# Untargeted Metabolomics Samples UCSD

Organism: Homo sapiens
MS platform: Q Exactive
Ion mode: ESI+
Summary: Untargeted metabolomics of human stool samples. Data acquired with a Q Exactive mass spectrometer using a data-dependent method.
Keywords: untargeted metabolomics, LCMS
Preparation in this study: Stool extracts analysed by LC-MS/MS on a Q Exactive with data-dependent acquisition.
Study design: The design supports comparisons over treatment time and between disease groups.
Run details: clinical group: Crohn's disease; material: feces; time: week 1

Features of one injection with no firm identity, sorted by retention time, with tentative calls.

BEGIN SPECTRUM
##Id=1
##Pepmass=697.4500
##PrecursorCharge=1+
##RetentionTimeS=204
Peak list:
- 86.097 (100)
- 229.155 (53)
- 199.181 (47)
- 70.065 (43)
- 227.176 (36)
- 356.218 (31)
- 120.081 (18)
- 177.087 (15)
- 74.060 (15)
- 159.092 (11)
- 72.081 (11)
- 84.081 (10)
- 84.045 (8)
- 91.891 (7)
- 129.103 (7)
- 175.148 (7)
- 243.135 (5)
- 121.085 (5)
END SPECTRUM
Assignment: Low-mass fragments fit 159.092 C10H11N2+, 129.103 C6H13N2O+, 120.081 C8H10N+, 86.097 C5H12N+, 84.081 C5H10N+, 84.045 C4H6NO+, 74.060 C3H8NO+, 72.081 C4H10N+, 70.065 C4H8N+. Ranked ion formulas (unconfirmed): C34H61N6O9+ (94% of fragment height).

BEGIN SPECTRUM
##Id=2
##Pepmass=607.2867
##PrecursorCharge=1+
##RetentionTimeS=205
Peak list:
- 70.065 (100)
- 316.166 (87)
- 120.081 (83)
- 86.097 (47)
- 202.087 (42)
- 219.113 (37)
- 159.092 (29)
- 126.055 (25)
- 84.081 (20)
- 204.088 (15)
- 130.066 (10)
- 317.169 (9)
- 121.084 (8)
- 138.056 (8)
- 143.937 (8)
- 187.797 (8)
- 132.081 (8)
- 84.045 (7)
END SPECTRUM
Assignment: Low-mass fragments fit 159.092 C10H11N2+, 138.056 C7H8NO2+, 132.081 C9H10N+, 130.066 C9H8N+, 126.055 C6H8NO2+, 120.081 C8H10N+, 86.097 C5H12N+, 84.081 C5H10N+, 84.045 C4H6NO+, 70.065 C4H8N+.

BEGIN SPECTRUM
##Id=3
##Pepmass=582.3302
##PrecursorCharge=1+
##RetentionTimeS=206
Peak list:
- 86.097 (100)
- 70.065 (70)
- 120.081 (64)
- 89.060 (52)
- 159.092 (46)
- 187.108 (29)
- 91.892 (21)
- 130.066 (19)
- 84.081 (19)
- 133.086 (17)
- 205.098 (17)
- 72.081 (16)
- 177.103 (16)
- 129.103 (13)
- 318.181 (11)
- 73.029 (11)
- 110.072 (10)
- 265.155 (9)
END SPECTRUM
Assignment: Low-mass fragments fit 159.092 C10H11N2+, 133.086 C6H13O3+, 130.066 C9H8N+, 129.103 C6H13N2O+, 120.081 C8H10N+, 110.072 C5H8N3+, 89.060 C4H9O2+, 86.097 C5H12N+, 84.081 C5H10N+, 73.029 C3H5O2+, 72.081 C4H10N+, 70.065 C4H8N+. Ranked ion formulas (unconfirmed): C29H49N3O7P+ (95% of fragment height).
